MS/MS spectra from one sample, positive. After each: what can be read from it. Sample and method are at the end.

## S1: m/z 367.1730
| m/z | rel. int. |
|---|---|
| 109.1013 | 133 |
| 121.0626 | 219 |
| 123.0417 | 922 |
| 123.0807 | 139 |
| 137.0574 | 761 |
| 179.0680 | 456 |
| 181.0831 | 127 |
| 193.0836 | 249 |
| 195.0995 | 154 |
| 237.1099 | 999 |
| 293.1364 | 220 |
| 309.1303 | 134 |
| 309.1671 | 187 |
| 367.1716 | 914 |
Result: Ion formula probably C17H28NaO7+. Estimated probability 0.76. Observed at 652 s.
Peaks: 109.1013 C8H13+; 121.0626 C6H10NaO+; 123.0417 C5H8NaO2+; 123.0807 C8H11O+; 137.0574 C6H10NaO2+; 179.0680 C8H12NaO3+; 181.0831 C8H14NaO3+; 193.0836 C9H14NaO3+; 195.0995 C9H16NaO3+; 237.1099 C11H18NaO4+; 293.1364 C14H22NaO5+; 309.1303 C14H22NaO6+; 309.1671 C15H26NaO5+; 367.1716 precursor

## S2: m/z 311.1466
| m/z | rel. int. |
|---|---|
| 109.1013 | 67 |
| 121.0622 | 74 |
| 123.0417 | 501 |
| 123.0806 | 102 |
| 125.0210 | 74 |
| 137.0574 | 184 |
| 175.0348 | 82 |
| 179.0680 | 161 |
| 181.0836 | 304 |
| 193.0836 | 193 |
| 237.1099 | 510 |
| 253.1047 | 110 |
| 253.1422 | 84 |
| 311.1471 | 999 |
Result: Ion C14H24NaO6+, likely [M+Na]+ of C14H24O6; structure open. Estimated probability 0.87. Observed at 652 s.
Peaks: 109.1013 C8H13+; 121.0622 C6H10NaO+; 123.0417 C5H8NaO2+; 123.0806 C8H11O+; 125.0210 C4H6NaO3+; 137.0574 C6H10NaO2+; 179.0680 C8H12NaO3+; 181.0836 C8H14NaO3+; 193.0836 C9H14NaO3+; 237.1099 C11H18NaO4+; 253.1047 C11H18NaO5+; 253.1422 C12H22NaO4+; 311.1471 precursor

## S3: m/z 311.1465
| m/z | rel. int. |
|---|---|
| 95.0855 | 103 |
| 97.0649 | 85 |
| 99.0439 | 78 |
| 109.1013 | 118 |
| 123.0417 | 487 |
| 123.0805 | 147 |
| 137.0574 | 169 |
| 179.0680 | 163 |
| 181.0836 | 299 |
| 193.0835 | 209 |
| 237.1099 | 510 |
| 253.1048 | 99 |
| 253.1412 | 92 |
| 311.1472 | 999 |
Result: Ion C14H24NaO6+, likely [M+Na]+ of C14H24O6; structure open. Estimated probability 0.86. Observed at 658 s.
Peaks: 95.0855 C7H11+; 97.0649 C6H9O+; 99.0439 C5H7O2+; 109.1013 C8H13+; 123.0417 C5H8NaO2+; 123.0805 C8H11O+; 137.0574 C6H10NaO2+; 179.0680 C8H12NaO3+; 181.0836 C8H14NaO3+; 193.0835 C9H14NaO3+; 237.1099 C11H18NaO4+; 253.1048 C11H18NaO5+; 253.1412 C12H22NaO4+; 311.1472 precursor

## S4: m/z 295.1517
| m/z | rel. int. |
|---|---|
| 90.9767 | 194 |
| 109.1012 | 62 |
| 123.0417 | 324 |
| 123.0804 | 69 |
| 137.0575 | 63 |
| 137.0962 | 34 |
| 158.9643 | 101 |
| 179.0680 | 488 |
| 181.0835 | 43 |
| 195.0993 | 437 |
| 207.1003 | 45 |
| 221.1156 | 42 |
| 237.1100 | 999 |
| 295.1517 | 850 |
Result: Ion formula probably C14H24NaO5+. Estimated probability 0.58. Observed at 658 s.
Peaks: 109.1012 C8H13+; 123.0417 C5H8NaO2+; 123.0804 C8H11O+; 137.0575 C6H10NaO2+; 179.0680 C8H12NaO3+; 181.0835 C8H14NaO3+; 195.0993 C9H16NaO3+; 221.1156 C11H18NaO3+; 237.1100 C11H18NaO4+; 295.1517 precursor

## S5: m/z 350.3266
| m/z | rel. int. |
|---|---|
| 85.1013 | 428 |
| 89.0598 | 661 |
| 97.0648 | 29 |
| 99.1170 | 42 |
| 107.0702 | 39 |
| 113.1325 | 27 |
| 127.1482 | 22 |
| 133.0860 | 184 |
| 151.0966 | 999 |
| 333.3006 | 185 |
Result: Tentatively 2-[2-(2-tridecoxyethoxy)ethoxy]ethanol, CCCCCCCCCCCCCOCCOCCOCCO or a related isomer (C19H40O4, [M+NH4]+). Class: Organooxygen compounds. Estimated probability 0.57. Observed at 653 s.
Ranked candidates for C19H40O4 [M+NH4]+: 2-[2-(2-tridecoxyethoxy)ethoxy]ethanol, CCCCCCCCCCCCCOCCOCCOCCO 0.57; other 0.43
Peaks: 85.1013 C6H13+; 99.1170 C7H15+; 151.0966 C6H15O4+; 333.3006 C19H41O4+

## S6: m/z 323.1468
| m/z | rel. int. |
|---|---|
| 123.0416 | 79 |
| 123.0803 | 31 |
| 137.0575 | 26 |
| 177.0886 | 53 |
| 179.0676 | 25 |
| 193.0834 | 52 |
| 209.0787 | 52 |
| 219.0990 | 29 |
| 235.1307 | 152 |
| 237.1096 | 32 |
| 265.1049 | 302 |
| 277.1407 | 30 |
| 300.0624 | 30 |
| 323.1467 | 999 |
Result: Ion C15H24NaO6+, likely [M+Na]+ of C15H24O6; structure open. Estimated probability 0.87. Observed at 652 s.
Peaks: 123.0416 C5H8NaO2+; 123.0803 C8H11O+; 137.0575 C6H10NaO2+; 177.0886 C9H14NaO2+; 179.0676 C8H12NaO3+; 193.0834 C9H14NaO3+; 209.0787 C9H14NaO4+; 219.0990 C11H16NaO3+; 235.1307 C12H20NaO3+; 237.1096 C11H18NaO4+; 265.1049 C12H18NaO5+; 277.1407 C14H22NaO4+; 323.1467 precursor

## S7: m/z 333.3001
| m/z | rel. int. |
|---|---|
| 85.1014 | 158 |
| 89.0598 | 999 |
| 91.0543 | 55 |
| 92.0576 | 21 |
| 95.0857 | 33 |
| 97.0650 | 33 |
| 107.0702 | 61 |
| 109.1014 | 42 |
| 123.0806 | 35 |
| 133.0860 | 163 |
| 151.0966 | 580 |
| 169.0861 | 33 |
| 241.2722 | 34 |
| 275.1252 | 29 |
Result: Tentatively 2-[2-(2-tridecoxyethoxy)ethoxy]ethanol, CCCCCCCCCCCCCOCCOCCOCCO or a related isomer (C19H40O4, [M+H]+). Class: Organooxygen compounds. Estimated probability 0.60. Observed at 664 s.
Ranked candidates for C19H40O4 [M+H]+: 2-[2-(2-tridecoxyethoxy)ethoxy]ethanol, CCCCCCCCCCCCCOCCOCCOCCO 0.60; 2-[2-[2-(11-methyldodecoxy)ethoxy]ethoxy]ethanol, CC(C)CCCCCCCCCCOCCOCCOCCO 0.04; other 0.36
Peaks: 85.1014 C6H13+; 91.0543 C7H7+; 107.0702 C4H11O3+; 109.1014 C8H13+; 151.0966 C6H15O4+

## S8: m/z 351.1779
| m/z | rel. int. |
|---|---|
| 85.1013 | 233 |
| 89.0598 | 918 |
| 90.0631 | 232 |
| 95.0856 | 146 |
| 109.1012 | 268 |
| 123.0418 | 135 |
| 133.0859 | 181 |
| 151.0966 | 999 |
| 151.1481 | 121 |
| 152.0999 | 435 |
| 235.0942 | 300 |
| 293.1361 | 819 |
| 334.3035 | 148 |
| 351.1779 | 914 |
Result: Ion C17H28NaO6+, likely [M+Na]+ of C17H28O6; structure open. Estimated probability 0.72. Observed at 661 s.
Peaks: 85.1013 C6H13+; 89.0598 C4H9O2+; 95.0856 C7H11+; 109.1012 C8H13+; 123.0418 C5H8NaO2+; 133.0859 C6H13O3+; 151.0966 C6H15O4+; 151.1481 C11H19+; 235.0942 C11H16NaO4+; 293.1361 C14H22NaO5+; 351.1779 precursor

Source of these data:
Source given for the study: environmental samples
Instrument: Q Exactive
Study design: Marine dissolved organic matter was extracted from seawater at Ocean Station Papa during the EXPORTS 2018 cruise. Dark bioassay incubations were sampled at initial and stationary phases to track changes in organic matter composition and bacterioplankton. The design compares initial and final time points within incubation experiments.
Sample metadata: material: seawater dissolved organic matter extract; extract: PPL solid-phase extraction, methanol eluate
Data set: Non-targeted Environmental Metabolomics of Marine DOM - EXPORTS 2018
